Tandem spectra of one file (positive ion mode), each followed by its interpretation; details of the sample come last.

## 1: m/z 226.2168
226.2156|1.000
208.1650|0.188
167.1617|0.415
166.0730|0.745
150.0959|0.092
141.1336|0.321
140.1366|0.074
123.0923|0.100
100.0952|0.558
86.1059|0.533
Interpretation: Best ion formula, uncertain: C14H28NO+. A better scan would help confirm this. Some main peaks are unassigned, so the spectrum may be mixed. Observed at 33.2 min.

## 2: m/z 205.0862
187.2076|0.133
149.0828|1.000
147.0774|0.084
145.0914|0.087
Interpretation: Best ion formula, uncertain: C12H13O3+. A better scan would help confirm this. Some main peaks are unassigned, so the spectrum may be mixed. Observed at 33.1 min.

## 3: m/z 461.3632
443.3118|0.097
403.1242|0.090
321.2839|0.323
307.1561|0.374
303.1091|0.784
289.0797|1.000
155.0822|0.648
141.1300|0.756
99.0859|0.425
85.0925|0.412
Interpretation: Best ion formula, uncertain: C29H49O4+. This ion alone may not settle the call. Some main peaks are unassigned, so the spectrum may be mixed. Observed at 33.1 min.

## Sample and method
Instrument: LTQ Velos ETD
Method: lipidomics LC-MS/MS positive mode
Run type: pooled QC
Study: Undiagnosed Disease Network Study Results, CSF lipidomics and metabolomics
